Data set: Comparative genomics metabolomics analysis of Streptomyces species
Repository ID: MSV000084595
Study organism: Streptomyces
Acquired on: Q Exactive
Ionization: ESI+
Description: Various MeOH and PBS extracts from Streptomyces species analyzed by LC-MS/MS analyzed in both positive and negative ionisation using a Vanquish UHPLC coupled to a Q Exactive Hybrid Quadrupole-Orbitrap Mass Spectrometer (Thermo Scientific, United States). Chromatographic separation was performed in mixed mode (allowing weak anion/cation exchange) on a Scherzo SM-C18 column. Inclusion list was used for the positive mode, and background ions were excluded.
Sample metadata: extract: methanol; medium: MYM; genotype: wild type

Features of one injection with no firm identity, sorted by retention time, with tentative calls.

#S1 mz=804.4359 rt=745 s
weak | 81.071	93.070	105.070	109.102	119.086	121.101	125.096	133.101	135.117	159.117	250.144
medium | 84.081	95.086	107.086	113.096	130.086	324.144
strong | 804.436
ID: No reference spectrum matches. No formula scored well. By mass alone: 159.117 C12H15+, 135.117 C10H15+, 133.101 C10H13+, 130.086 C6H12NO2+, 125.096 C8H13O+, 121.101 C9H13+, 119.086 C9H11+, 113.096 C7H13O+, 109.102 C8H13+, 107.086 C8H11+, 105.070 C8H9+, 95.086 C7H11+, 93.070 C7H9+, 84.081 C5H10N+.

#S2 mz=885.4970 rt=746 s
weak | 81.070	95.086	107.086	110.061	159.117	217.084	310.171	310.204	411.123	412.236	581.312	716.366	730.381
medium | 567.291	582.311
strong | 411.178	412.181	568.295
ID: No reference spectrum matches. No formula scored well. By mass alone: 110.061 C6H8NO+, 107.086 C8H11+.

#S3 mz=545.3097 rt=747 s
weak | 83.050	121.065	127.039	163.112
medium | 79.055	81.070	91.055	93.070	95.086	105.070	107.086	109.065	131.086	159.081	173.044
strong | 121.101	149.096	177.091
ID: Best ion formula, uncertain: C31H45O8+.
Peak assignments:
177.091: C11H13O2+
173.044: C7H9O5+
163.112: C11H15O+
159.081: C11H11O+
149.096: C10H13O+
131.086: C10H11+
127.039: C6H7O3+
121.101: C9H13+
121.065: C8H9O+
109.065: C7H9O+
107.086: C8H11+
105.070: C8H9+
95.086: C7H11+
93.070: C7H9+
91.055: C7H7+
83.050: C5H7O+
81.070: C6H9+
79.055: C6H7+

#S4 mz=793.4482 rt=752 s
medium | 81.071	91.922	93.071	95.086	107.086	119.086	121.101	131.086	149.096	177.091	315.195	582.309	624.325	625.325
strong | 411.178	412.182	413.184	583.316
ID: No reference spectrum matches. No formula scored well. By mass alone: 149.096 C10H13O+, 131.086 C10H11+, 121.101 C9H13+, 119.086 C9H11+, 107.086 C8H11+, 95.086 C7H11+, 93.071 C7H9+.

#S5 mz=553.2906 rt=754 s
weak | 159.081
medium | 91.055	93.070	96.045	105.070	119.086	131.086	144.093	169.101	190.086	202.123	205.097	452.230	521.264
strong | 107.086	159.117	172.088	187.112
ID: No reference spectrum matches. Candidate ion formulas, none certain: C31H41N2O7+ (score 0.49, explains 100%). Losses from the precursor: CH4O to 521.264. By mass alone: 169.101 C13H13+, 159.117 C12H15+, 131.086 C10H11+, 119.086 C9H11+, 107.086 C8H11+, 105.070 C8H9+, 96.045 C5H6NO+, 93.070 C7H9+, 91.055 C7H7+.

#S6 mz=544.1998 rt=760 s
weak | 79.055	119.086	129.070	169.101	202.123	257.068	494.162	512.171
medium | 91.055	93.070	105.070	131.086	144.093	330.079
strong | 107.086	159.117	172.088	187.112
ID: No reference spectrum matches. No formula scored well. By mass alone: 169.101 C13H13+, 159.117 C12H15+, 131.086 C10H11+, 129.070 C10H9+, 119.086 C9H11+, 107.086 C8H11+, 105.070 C8H9+, 93.070 C7H9+, 91.055 C7H7+.

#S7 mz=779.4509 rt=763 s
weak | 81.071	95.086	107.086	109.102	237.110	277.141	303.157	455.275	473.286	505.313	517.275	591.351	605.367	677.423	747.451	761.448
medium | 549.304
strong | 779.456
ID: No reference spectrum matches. No formula scored well. By mass alone: 107.086 C8H11+, 95.086 C7H11+.

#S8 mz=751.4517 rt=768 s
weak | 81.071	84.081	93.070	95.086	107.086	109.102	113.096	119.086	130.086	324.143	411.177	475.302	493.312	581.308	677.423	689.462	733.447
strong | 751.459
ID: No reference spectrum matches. No formula scored well. By mass alone: 130.086 C6H12NO2+, 119.086 C9H11+, 113.096 C7H13O+, 109.102 C8H13+, 107.086 C8H11+, 95.086 C7H11+, 93.070 C7H9+, 84.081 C5H10N+.

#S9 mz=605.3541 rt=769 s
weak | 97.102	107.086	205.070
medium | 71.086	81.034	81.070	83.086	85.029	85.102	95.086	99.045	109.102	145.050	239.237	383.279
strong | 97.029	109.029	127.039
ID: Best ion formula, uncertain: C30H53O12+.
Peak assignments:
383.279: C22H39O5+
239.237: C16H31O+
205.070: C8H13O6+
145.050: C6H9O4+
127.039: C6H7O3+
109.102: C8H13+
109.029: C6H5O2+
107.086: C8H11+
99.045: C5H7O2+
97.102: C7H13+
97.029: C5H5O2+
95.086: C7H11+
85.102: C6H13+
85.029: C4H5O2+
83.086: C6H11+
81.070: C6H9+
81.034: C5H5O+
71.086: C5H11+
Structure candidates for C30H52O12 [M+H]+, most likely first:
CCCCCC=CCC=CCCCCCCCC(=O)OCC1OC(OC2OC(CO)C(O)C(O)C2O)C(O)C(O)C1O, p=0.14
CCCCCC=CCC=CCCCCCCCC(=O)OCC1(OC2OC(CO)C(O)C(O)C2O)OC(CO)C(O)C1O, p=0.06
CCCCCC=CCC=CCCCCCCCC(=O)OC1(C2(CO)OC(CO)C(O)C2O)OC(CO)C(O)C(O)C1O, p=0.05
other, p=0.75

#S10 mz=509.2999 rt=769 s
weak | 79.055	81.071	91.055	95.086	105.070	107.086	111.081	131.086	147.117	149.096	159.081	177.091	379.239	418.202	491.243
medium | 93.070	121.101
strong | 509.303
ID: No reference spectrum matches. Candidate ion formulas, none certain: C30H41N2O5+ (score 0.08, explains 86%). By mass alone: 149.096 C10H13O+, 147.117 C11H15+, 131.086 C10H11+, 121.101 C9H13+, 111.081 C7H11O+, 107.086 C8H11+, 105.070 C8H9+, 95.086 C7H11+, 93.070 C7H9+, 91.055 C7H7+, 79.055 C6H7+.

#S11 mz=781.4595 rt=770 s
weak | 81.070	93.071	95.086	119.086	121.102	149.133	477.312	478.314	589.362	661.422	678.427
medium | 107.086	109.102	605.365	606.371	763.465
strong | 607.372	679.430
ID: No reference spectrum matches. No formula scored well. By mass alone: 149.133 C11H17+, 121.102 C9H13+, 119.086 C9H11+, 109.102 C8H13+, 107.086 C8H11+, 95.086 C7H11+, 81.070 C6H9+.

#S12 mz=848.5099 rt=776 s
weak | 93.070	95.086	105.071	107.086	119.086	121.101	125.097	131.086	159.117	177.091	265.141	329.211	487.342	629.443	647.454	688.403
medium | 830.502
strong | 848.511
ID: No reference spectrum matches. No formula scored well. Losses from the precursor: H2O to 830.502. By mass alone: 159.117 C12H15+, 131.086 C10H11+, 125.097 C8H13O+, 121.101 C9H13+, 119.086 C9H11+, 107.086 C8H11+, 93.070 C7H9+.

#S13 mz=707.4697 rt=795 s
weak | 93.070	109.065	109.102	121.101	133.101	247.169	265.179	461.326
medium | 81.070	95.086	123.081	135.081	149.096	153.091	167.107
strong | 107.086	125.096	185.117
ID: Ion C40H67O10+, likely [M+H]+ of C40H66O10; structure open.
Peak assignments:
461.326: C28H45O5+
265.179: C16H25O3+
247.169: C16H23O2+
185.117: C10H17O3+
167.107: C10H15O2+
153.091: C9H13O2+
149.096: C10H13O+
135.081: C9H11O+
133.101: C10H13+
125.096: C8H13O+
123.081: C8H11O+
121.101: C9H13+
109.102: C8H13+
109.065: C7H9O+
107.086: C8H11+
95.086: C7H11+
93.070: C7H9+
81.070: C6H9+
Structure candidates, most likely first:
Nigericin, COC1CC(CC2CCC(C)C(C(C)C(=O)O)O2)OC2(OC(C)(C3CCC(C)(C4OC(C5OC(O)(CO)C(C)CC5C)CC4C)O3)CC2C)C1C as [M+H-H2O]+, p=0.16
COC1CC(CC2CCC(C)C(C(C)C(=O)O)O2)OC2(OC(C)(C3CCC(C)(C4OC(C5OC(C=O)C(C)CC5C)CC4C)O3)CC2C)C1C as [M+H]+, p=0.05
COC(=O)C(C)C1OC(CC2CC(O)C(C)C3(O2)OC(C)(C2CCC(C)(C4OC(C5OC(C=O)C(C)CC5C)CC4C)O2)CC3C)CCC1C as [M+H]+ (in silico), p=0.04
other, p=0.75

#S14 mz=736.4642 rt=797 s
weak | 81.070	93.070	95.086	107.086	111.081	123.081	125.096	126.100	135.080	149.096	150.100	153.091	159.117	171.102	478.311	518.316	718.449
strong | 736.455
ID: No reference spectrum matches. No formula scored well. By mass alone: 171.102 C9H15O3+, 159.117 C12H15+, 149.096 C10H13O+, 135.080 C9H11O+, 125.096 C8H13O+, 123.081 C8H11O+, 111.081 C7H11O+, 107.086 C8H11+, 95.086 C7H11+, 93.070 C7H9+, 81.070 C6H9+.

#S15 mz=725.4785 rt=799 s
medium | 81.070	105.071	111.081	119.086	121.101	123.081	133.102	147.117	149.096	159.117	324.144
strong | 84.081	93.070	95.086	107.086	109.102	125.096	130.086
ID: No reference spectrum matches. Candidate ion formulas, none certain: C35H69N2O13+ (score 0.14, explains 100%). By mass alone: 159.117 C12H15+, 149.096 C10H13O+, 147.117 C11H15+, 133.102 C10H13+, 130.086 C6H12NO2+, 125.096 C8H13O+, 123.081 C8H11O+, 121.101 C9H13+, 119.086 C9H11+, 111.081 C7H11O+, 109.102 C8H13+, 107.086 C8H11+, 105.071 C8H9+, 95.086 C7H11+, 93.070 C7H9+, 84.081 C5H10N+, 81.070 C6H9+.

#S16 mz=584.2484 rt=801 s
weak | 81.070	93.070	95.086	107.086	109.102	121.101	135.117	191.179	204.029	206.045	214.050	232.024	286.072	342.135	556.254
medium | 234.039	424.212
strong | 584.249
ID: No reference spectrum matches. Candidate ion formulas, none certain: C31H38NO10+ (score 0.78, explains 93%). If C31H38NO10+: assigned ions: 556.254 C30H38NO9+, 424.212 C25H30NO5+, 286.072 C15H12NO5+, 234.039 C11H8NO5+, 232.024 C11H6NO5+, 214.050 C12H8NO3+, 206.045 C10H8NO4+, 204.029 C10H6NO4+, 191.179 C14H23+, 135.117 C10H15+, 121.101 C9H13+, 109.102 C8H13+, 107.086 C8H11+, 95.086 C7H11+, 93.070 C7H9+, 81.070 C6H9+. Losses from the precursor: CO to 556.254.

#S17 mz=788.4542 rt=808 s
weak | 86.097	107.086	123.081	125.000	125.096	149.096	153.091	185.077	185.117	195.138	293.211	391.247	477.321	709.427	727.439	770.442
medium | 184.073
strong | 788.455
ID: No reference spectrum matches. No formula scored well. By mass alone: 153.091 C9H13O2+, 149.096 C10H13O+, 125.096 C8H13O+, 123.081 C8H11O+, 107.086 C8H11+, 86.097 C5H12N+.

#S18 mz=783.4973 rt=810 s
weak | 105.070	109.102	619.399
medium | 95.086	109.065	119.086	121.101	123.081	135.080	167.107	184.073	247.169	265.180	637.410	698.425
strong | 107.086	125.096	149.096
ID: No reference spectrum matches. No formula scored well. By mass alone: 149.096 C10H13O+, 135.080 C9H11O+, 125.096 C8H13O+, 123.081 C8H11O+, 121.101 C9H13+, 119.086 C9H11+, 109.102 C8H13+, 109.065 C7H9O+, 107.086 C8H11+, 105.070 C8H9+, 95.086 C7H11+.

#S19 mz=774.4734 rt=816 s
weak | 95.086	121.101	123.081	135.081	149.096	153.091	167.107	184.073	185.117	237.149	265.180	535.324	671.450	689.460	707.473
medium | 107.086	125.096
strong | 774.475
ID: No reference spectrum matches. No formula scored well. By mass alone: 149.096 C10H13O+, 135.081 C9H11O+, 125.096 C8H13O+, 123.081 C8H11O+, 121.101 C9H13+, 107.086 C8H11+, 95.086 C7H11+.

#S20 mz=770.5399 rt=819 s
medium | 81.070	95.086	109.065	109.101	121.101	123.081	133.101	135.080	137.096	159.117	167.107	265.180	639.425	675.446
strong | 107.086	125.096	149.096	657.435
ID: Ion C42H76NO11+, likely [M+NH4]+ of C42H72O11; structure open.
Peak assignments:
675.446: C39H63O9+ (loss of C3H13NO2)
657.435: C39H61O8+ (loss of C3H15NO3)
639.425: C39H59O7+ (loss of C3H17NO4)
265.180: C16H25O3+
167.107: C10H15O2+
159.117: C12H15+
149.096: C10H13O+
137.096: C9H13O+
135.080: C9H11O+
133.101: C10H13+
125.096: C8H13O+
123.081: C8H11O+
121.101: C9H13+
109.101: C8H13+
109.065: C7H9O+
107.086: C8H11+
95.086: C7H11+
81.070: C6H9+

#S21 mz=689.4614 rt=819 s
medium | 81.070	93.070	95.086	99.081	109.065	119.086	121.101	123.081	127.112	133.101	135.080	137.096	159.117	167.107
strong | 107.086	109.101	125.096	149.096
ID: The ion is C40H65O9+.
Peak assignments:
167.107: C10H15O2+
159.117: C12H15+
149.096: C10H13O+
137.096: C9H13O+
135.080: C9H11O+
133.101: C10H13+
127.112: C8H15O+
125.096: C8H13O+
123.081: C8H11O+
121.101: C9H13+
119.086: C9H11+
109.101: C8H13+
109.065: C7H9O+
107.086: C8H11+
99.081: C6H11O+
95.086: C7H11+
93.070: C7H9+
81.070: C6H9+
Structure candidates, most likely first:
Nigericin, COC1CC(CC2CCC(C)C(C(C)C(=O)O)O2)OC2(OC(C)(C3CCC(C)(C4OC(C5OC(O)(CO)C(C)CC5C)CC4C)O3)CC2C)C1C as [M+H-2H2O]+, p=0.29
COC1CC(CC2CCC(C)C(C(C)C(=O)O)O2)OC2(OC(C)(C3CCC(C)(C4OC(C5OC(C=O)C(C)CC5C)CC4C)O3)CC2C)C1C as [M+H-H2O]+, p=0.05
other, p=0.66

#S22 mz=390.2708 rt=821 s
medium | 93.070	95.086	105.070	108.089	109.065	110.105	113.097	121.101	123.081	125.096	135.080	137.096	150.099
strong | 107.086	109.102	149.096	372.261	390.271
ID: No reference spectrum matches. No formula scored well. Losses from the precursor: H2O to 372.261. By mass alone: 149.096 C10H13O+, 137.096 C9H13O+, 135.080 C9H11O+, 125.096 C8H13O+, 123.081 C8H11O+, 121.101 C9H13+, 113.097 C7H13O+, 109.102 C8H13+, 109.065 C7H9O+, 107.086 C8H11+, 105.070 C8H9+, 93.070 C7H9+.

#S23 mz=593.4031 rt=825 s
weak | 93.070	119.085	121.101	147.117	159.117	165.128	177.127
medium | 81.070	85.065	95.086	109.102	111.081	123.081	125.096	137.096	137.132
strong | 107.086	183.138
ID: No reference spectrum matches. Candidate ion formulas, none certain: C34H57O8+ (score 0.80, explains 100%). If right, neutral C34H56O8, [M+H]+. If C34H57O8+: assigned ions: 183.138 C11H19O2+, 177.127 C12H17O+, 165.128 C11H17O+, 159.117 C12H15+, 147.117 C11H15+, 137.132 C10H17+, 137.096 C9H13O+, 125.096 C8H13O+, 123.081 C8H11O+, 121.101 C9H13+, 119.085 C9H11+, 111.081 C7H11O+, 109.102 C8H13+, 107.086 C8H11+, 95.086 C7H11+, 93.070 C7H9+, 85.065 C5H9O+, 81.070 C6H9+.

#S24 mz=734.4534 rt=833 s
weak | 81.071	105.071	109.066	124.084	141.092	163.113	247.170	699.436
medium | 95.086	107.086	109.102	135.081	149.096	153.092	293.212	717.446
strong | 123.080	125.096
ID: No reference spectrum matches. No formula scored well. By mass alone: 153.092 C9H13O2+, 149.096 C10H13O+, 141.092 C8H13O2+, 135.081 C9H11O+, 125.096 C8H13O+, 123.080 C8H11O+, 107.086 C8H11+, 95.086 C7H11+.

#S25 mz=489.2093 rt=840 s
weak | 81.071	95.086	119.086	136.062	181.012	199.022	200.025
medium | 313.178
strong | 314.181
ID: Best ion formula, uncertain: C24H34NaO9+. Much of the strong signal is not assigned to this ion.
